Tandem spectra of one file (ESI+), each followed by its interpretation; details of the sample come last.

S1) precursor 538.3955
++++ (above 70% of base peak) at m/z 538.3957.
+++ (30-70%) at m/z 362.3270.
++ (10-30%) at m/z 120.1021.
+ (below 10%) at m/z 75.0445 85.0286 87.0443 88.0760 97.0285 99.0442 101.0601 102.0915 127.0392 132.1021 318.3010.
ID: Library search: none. Candidate ion formulas, none certain: C27H56NO9+ (82% of fragment height). Assuming C27H56NO9+: assigned ions: 362.3270 C20H44NO4+, 318.3010 C18H40NO3+, 127.0392 C6H7O3+, 99.0442 C5H7O2+, 97.0285 C5H5O2+, 87.0443 C4H7O2+, 85.0286 C4H5O2+. It comes off at 9.1 min.

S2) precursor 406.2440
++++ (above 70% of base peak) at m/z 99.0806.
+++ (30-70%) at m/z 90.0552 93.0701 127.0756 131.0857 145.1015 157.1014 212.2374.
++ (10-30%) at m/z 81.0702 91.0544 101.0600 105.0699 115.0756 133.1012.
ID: Ion formula probably C19H36NO8+. It comes off at 9.1 min.
Peak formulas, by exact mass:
81.0702 C6H9+
90.0552 C3H8NO2+
91.0544 C7H7+
93.0701 C7H9+
99.0806 C6H11O+
101.0600 C5H9O2+
105.0699 C8H9+
115.0756 C6H11O2+
127.0756 C7H11O2+
131.0857 C10H11+
133.1012 C10H13+
145.1015 C11H13+
157.1014 C12H13+
212.2374 C14H30N+

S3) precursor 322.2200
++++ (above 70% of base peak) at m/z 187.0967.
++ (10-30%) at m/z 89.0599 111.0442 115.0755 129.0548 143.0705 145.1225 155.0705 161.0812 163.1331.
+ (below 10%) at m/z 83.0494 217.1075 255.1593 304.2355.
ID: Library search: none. No formula scored well. Fragments with one fitting formula: 115.0755 C6H11O2+, 111.0442 C6H7O2+, 89.0599 C4H9O2+, 83.0494 C5H7O+. It comes off at 9.4 min.

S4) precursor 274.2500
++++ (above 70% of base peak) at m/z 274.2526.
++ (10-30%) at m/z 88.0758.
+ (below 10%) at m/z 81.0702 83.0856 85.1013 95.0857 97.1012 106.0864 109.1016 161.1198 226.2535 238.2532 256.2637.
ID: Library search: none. No formula scored well. Fragments with one fitting formula: 109.1016 C8H13+, 106.0864 C4H12NO2+, 95.0857 C7H11+, 88.0758 C4H10NO+, 81.0702 C6H9+. It comes off at 9.4 min.

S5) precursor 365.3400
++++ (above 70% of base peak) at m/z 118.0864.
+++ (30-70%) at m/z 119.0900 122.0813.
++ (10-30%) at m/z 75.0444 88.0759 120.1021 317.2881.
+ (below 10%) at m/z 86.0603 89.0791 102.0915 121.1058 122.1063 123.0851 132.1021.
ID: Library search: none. No formula scored well. Fragments with one fitting formula: 132.1021 C6H14NO2+, 122.0813 C4H12NO3+, 120.1021 C5H14NO2+, 118.0864 C5H12NO2+, 102.0915 C5H12NO+, 88.0759 C4H10NO+, 75.0444 C3H7O2+. It comes off at 9.4 min.

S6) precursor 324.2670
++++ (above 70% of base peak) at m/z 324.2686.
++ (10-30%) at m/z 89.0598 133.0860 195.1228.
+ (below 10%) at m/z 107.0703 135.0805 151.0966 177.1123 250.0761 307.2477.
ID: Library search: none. No formula scored well. Fragments with one fitting formula: 107.0703 C4H11O3+, 89.0598 C4H9O2+. It comes off at 9.5 min.

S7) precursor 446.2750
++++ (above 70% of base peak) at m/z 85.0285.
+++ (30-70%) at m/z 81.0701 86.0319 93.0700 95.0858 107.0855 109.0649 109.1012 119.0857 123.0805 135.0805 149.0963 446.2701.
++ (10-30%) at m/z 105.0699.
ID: Ion formula probably C22H40NO8+. A better scan would help confirm this. It comes off at 9.5 min.
Peak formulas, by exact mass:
81.0701 C6H9+
85.0285 C4H5O2+
93.0700 C7H9+
95.0858 C7H11+
105.0699 C8H9+
107.0855 C8H11+
109.0649 C7H9O+
109.1012 C8H13+
119.0857 C9H11+
123.0805 C8H11O+
135.0805 C9H11O+
149.0963 C10H13O+
446.2701 C22H40NO8+ precursor

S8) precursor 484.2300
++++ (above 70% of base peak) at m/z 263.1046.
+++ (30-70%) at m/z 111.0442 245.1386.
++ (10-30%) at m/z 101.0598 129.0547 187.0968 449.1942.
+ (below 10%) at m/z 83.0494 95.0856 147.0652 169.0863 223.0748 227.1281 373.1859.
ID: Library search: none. No formula scored well. Fragments with one fitting formula: 169.0863 C9H13O3+, 147.0652 C6H11O4+, 129.0547 C6H9O3+, 111.0442 C6H7O2+, 101.0598 C5H9O2+, 83.0494 C5H7O+. It comes off at 9.6 min.

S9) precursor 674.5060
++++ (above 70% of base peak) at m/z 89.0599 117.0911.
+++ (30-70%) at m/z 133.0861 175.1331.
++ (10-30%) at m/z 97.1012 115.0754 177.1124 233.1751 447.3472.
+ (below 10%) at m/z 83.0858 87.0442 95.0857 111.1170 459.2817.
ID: [M+NH4]+ of C33H68O12; probably PPG (11), CC(O)COC(C)COC(C)COC(C)COC(C)COC(C)COC(C)COC(C)COC(C)COC(C)COC(C)CO or a near isomer. It comes off at 9.6 min.
Peak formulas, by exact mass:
83.0858 C6H11+
87.0442 C4H7O2+
89.0599 C4H9O2+
95.0857 C7H11+
97.1012 C7H13+
111.1170 C8H15+
115.0754 C6H11O2+
117.0911 C6H13O2+
133.0861 C6H13O3+
175.1331 C9H19O3+
177.1124 C8H17O4+
233.1751 C12H25O4+
459.2817 C20H43O11+
Chance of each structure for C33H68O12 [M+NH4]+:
PPG (11), CC(O)COC(C)COC(C)COC(C)COC(C)COC(C)COC(C)COC(C)COC(C)COC(C)COC(C)CO, p=0.49
not listed, p=0.51

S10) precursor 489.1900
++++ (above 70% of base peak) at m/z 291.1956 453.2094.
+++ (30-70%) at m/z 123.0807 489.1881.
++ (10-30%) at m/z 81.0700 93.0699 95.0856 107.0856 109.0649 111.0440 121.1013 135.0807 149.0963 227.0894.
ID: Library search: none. No formula scored well. Fragments with one fitting formula: 149.0963 C10H13O+, 135.0807 C9H11O+, 123.0807 C8H11O+, 121.1013 C9H13+, 111.0440 C6H7O2+, 109.0649 C7H9O+, 107.0856 C8H11+, 95.0856 C7H11+, 93.0699 C7H9+, 81.0700 C6H9+. It comes off at 9.6 min.

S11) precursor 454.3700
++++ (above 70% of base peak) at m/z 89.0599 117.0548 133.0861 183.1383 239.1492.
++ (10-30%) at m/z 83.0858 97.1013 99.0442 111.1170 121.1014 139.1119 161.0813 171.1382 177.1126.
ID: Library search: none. No formula scored well. Fragments with one fitting formula: 171.1382 C10H19O2+, 161.0813 C7H13O4+, 139.1119 C9H15O+, 133.0861 C6H13O3+, 121.1014 C9H13+, 117.0548 C5H9O3+, 111.1170 C8H15+, 99.0442 C5H7O2+, 97.1013 C7H13+, 89.0599 C4H9O2+, 83.0858 C6H11+. It comes off at 9.6 min.

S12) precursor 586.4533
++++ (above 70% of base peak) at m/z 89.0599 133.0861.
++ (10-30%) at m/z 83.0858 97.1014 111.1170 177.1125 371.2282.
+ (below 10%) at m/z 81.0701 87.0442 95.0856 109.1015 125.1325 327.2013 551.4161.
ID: [M+NH4]+ of C29H60O10; a weak lead is CCCCCCCCCCCOCCOCCOCCOCCOCCOCCOCCOCCOCCO or something close to it. Class: Organooxygen compounds. It comes off at 9.6 min.
Peak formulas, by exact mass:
81.0701 C6H9+
83.0858 C6H11+
87.0442 C4H7O2+
89.0599 C4H9O2+
95.0856 C7H11+
97.1014 C7H13+
109.1015 C8H13+
111.1170 C8H15+
125.1325 C9H17+
133.0861 C6H13O3+
177.1125 C8H17O4+
327.2013 C14H31O8+
371.2282 C16H35O9+
551.4161 C29H59O9+
Chance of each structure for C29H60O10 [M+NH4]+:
CCCCCCCCCCCOCCOCCOCCOCCOCCOCCOCCOCCOCCO, p=0.38
not listed, p=0.62

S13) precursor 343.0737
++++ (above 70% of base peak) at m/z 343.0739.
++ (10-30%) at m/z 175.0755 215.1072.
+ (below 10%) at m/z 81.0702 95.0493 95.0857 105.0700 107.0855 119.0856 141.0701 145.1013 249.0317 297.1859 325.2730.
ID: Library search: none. Candidate ion formulas, none certain: C19H16ClO4+ (87% of fragment height). Fragments with one fitting formula: 145.1013 C11H13+, 141.0701 C11H9+, 119.0856 C9H11+, 107.0855 C8H11+, 105.0700 C8H9+, 95.0857 C7H11+, 95.0493 C6H7O+, 81.0702 C6H9+. It comes off at 9.6 min.

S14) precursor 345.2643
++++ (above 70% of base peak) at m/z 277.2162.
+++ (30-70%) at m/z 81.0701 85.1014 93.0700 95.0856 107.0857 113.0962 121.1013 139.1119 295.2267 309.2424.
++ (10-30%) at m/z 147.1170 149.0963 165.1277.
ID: A weak lead: FA 18:1;O3 methyl ester, C19H36O5, [M+H]+. It comes off at 9.6 min.
Peak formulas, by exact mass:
81.0701 C6H9+
85.1014 C6H13+
93.0700 C7H9+
95.0856 C7H11+
107.0857 C8H11+
113.0962 C7H13O+
121.1013 C9H13+
139.1119 C9H15O+
147.1170 C11H15+
149.0963 C10H13O+
165.1277 C11H17O+
277.2162 C18H29O2+
295.2267 C18H31O3+
309.2424 C19H33O3+

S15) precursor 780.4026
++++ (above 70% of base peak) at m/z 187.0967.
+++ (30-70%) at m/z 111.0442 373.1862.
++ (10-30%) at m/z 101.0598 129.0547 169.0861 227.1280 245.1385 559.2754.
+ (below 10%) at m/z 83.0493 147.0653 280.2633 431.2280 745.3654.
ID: Ion C36H62NO17+, likely [M+NH4]+ of C36H58O17; structure open. It comes off at 9.6 min.
Peak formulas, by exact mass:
83.0493 C5H7O+
101.0598 C5H9O2+
111.0442 C6H7O2+
129.0547 C6H9O3+
147.0653 C6H11O4+
169.0861 C9H13O3+
187.0967 C9H15O4+
227.1280 C12H19O4+
245.1385 C12H21O5+
280.2633 C18H34NO+
373.1862 C18H29O8+
431.2280 C21H35O9+
559.2754 C27H43O12+
745.3654 C36H57O16+

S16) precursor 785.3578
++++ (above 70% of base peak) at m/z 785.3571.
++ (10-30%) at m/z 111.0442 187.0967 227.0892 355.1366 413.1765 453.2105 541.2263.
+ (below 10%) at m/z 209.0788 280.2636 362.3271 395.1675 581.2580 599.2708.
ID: Ion C36H58NaO17+, likely [M+Na]+ of C36H58O17; structure open. It comes off at 9.6 min.
Peak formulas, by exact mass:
111.0442 C6H7O2+
187.0967 C9H15O4+
209.0788 C9H14NaO4+
227.0892 C9H16NaO5+
355.1366 C15H24NaO8+
395.1675 C18H28NaO8+
453.2105 C21H34NaO9+
541.2263 C24H38NaO12+
581.2580 C27H42NaO12+
599.2708 C29H43O13+
785.3571 C36H58NaO17+ precursor

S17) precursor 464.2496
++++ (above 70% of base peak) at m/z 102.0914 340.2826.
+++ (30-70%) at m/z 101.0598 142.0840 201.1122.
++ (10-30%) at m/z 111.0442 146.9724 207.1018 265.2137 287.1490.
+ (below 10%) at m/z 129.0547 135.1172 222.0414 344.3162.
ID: Ion formula probably C21H38NO10+. Another ion of the same compound would help confirm this. It comes off at 9.7 min.
Peak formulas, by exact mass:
101.0598 C5H9O2+
111.0442 C6H7O2+
129.0547 C6H9O3+
135.1172 C10H15+
201.1122 C10H17O4+
207.1018 C12H15O3+
287.1490 C14H23O6+

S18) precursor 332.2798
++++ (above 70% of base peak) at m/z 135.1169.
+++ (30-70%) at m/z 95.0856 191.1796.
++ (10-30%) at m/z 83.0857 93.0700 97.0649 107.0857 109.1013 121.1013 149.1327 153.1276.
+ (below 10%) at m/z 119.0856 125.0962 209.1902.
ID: Ion C18H38NO4+, likely [M+NH4]+ of C18H34O4; structure open. It comes off at 9.7 min.
Peak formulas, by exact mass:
83.0857 C6H11+
93.0700 C7H9+
95.0856 C7H11+
97.0649 C6H9O+
107.0857 C8H11+
109.1013 C8H13+
119.0856 C9H11+
121.1013 C9H13+
125.0962 C8H13O+
135.1169 C10H15+
149.1327 C11H17+
153.1276 C10H17O+
Chance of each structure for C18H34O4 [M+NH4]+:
CC(C)CC(C)(C#CC(C)(CC(C)C)OCCO)OCCO, p=0.29
not listed, p=0.71

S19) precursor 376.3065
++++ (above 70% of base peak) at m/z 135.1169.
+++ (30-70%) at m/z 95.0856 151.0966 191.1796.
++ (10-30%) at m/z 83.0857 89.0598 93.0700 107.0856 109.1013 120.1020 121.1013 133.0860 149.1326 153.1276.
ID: Ion C20H42NO5+, likely [M+NH4]+ of C20H38O5; structure open. It comes off at 9.7 min.
Peak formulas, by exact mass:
83.0857 C6H11+
93.0700 C7H9+
95.0856 C7H11+
107.0856 C8H11+
109.1013 C8H13+
121.1013 C9H13+
135.1169 C10H15+
149.1326 C11H17+
151.0966 C6H15O4+
153.1276 C10H17O+
191.1796 C14H23+

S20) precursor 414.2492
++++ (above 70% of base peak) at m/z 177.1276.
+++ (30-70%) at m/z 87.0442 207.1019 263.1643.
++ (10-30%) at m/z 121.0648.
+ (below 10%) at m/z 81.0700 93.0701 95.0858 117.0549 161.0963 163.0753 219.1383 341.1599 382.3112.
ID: Ion C21H36NO7+, likely [M+NH4]+ of C21H32O7; structure open. It comes off at 9.8 min.
Peak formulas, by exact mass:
87.0442 C4H7O2+
117.0549 C5H9O3+
121.0648 C8H9O+
163.0753 C10H11O2+
177.1276 C12H17O+
207.1019 C12H15O3+
219.1383 C14H19O2+
263.1643 C16H23O3+

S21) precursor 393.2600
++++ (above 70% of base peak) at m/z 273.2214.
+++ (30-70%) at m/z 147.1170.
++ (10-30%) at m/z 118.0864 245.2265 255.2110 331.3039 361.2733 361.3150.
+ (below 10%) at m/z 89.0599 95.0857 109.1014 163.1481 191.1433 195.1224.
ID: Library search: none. No formula scored well. Fragments with one fitting formula: 163.1481 C12H19+, 147.1170 C11H15+, 118.0864 C5H12NO2+, 109.1014 C8H13+, 95.0857 C7H11+, 89.0599 C4H9O2+. It comes off at 9.8 min.

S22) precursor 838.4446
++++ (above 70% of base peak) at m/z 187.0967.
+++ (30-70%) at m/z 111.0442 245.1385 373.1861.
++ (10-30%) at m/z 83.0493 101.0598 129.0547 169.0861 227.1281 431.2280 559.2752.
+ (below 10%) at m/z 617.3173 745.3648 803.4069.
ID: Ion C39H68NO18+, likely [M+NH4]+ of C39H64O18; structure open. It comes off at 9.8 min.
Peak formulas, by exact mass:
83.0493 C5H7O+
101.0598 C5H9O2+
111.0442 C6H7O2+
129.0547 C6H9O3+
169.0861 C9H13O3+
187.0967 C9H15O4+
227.1281 C12H19O4+
245.1385 C12H21O5+
373.1861 C18H29O8+
431.2280 C21H35O9+
559.2752 C27H43O12+
617.3173 C30H49O13+
745.3648 C36H57O16+
803.4069 C39H63O17+

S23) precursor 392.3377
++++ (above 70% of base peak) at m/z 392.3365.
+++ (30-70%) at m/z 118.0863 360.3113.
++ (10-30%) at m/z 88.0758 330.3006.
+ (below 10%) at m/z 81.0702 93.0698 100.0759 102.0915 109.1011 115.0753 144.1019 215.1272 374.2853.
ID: Ion formula probably C21H46NO5+. It comes off at 9.8 min.
Peak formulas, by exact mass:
81.0702 C6H9+
88.0758 C4H10NO+
93.0698 C7H9+
100.0759 C5H10NO+
102.0915 C5H12NO+
109.1011 C8H13+
115.0753 C6H11O2+
118.0863 C5H12NO2+
144.1019 C7H14NO2+
215.1272 C11H19O4+
330.3006 C19H40NO3+
360.3113 C20H42NO4+
392.3365 C21H46NO5+ precursor

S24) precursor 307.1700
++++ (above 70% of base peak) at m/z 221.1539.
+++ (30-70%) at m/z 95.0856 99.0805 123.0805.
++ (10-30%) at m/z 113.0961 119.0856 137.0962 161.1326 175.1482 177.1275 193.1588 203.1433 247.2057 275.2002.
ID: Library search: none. Candidate ion formulas, none certain: C21H23O2+ (88% of fragment height). Assuming C21H23O2+: fragment formulas: 203.1433 C14H19O+, 177.1275 C12H17O+, 175.1482 C13H19+, 161.1326 C12H17+, 137.0962 C9H13O+, 123.0805 C8H11O+, 119.0856 C9H11+, 113.0961 C7H13O+, 99.0805 C6H11O+, 95.0856 C7H11+. It comes off at 9.8 min.

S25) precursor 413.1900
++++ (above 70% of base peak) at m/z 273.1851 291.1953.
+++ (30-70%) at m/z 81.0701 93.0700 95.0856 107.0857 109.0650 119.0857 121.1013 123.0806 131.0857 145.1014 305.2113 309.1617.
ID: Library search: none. No formula scored well. Fragments with one fitting formula: 145.1014 C11H13+, 131.0857 C10H11+, 123.0806 C8H11O+, 121.1013 C9H13+, 119.0857 C9H11+, 109.0650 C7H9O+, 107.0857 C8H11+, 95.0856 C7H11+, 93.0700 C7H9+, 81.0701 C6H9+. It comes off at 9.9 min.

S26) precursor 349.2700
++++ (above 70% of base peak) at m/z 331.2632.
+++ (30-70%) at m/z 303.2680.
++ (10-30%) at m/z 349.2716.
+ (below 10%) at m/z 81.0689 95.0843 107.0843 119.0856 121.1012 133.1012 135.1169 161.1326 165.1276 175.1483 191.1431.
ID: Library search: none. No formula scored well. Fragments with one fitting formula: 121.1012 C9H13+, 119.0856 C9H11+. It comes off at 10.0 min.

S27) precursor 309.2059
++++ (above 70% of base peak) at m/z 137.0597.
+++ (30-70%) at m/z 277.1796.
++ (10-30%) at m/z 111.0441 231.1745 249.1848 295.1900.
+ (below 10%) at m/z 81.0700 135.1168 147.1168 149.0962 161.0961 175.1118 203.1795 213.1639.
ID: Ion C18H29O4+, likely [M+H]+ of C18H28O4; structure open. It comes off at 10.0 min.
Peak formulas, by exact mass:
81.0700 C6H9+
111.0441 C6H7O2+
135.1168 C10H15+
137.0597 C8H9O2+
147.1168 C11H15+
149.0962 C10H13O+
161.0961 C11H13O+
175.1118 C12H15O+
203.1795 C15H23+
213.1639 C16H21+
231.1745 C16H23O+
249.1848 C16H25O2+
277.1796 C17H25O3+
295.1900 C17H27O4+

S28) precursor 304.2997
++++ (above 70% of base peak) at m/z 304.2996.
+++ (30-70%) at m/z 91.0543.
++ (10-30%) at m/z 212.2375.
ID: Benzododecinium, CCCCCCCCCCCC[N+](C)(C)Cc1ccccc1 or a close isomer (C21H38N, [M]+). Class: Benzene and substituted derivatives. It comes off at 10.0 min.
Peak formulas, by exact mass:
91.0543 C7H7+
212.2375 C14H30N+
304.2996 C21H38N+ precursor
Chance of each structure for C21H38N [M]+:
Benzododecinium, CCCCCCCCCCCC[N+](C)(C)Cc1ccccc1, p=0.97
not listed, p=0.03

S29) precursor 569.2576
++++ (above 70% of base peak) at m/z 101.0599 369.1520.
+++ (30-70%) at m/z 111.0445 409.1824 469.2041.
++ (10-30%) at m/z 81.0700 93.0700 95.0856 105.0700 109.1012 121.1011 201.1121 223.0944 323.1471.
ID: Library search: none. Candidate ion formulas, none certain: C26H42NaO12+ (86% of fragment height). Fragments with one fitting formula: 121.1011 C9H13+, 111.0445 C6H7O2+, 109.1012 C8H13+, 105.0700 C8H9+, 101.0599 C5H9O2+, 95.0856 C7H11+, 93.0700 C7H9+, 81.0700 C6H9+. It comes off at 10.0 min.

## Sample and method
Source given for the study: environmental samples
MS platform: Q Exactive
Preparation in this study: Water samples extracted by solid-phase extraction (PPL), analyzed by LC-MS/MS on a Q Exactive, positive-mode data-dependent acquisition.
Setting: coral reef, Moorea
Material: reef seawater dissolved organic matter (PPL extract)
Extract: solid-phase extraction (PPL)
Project: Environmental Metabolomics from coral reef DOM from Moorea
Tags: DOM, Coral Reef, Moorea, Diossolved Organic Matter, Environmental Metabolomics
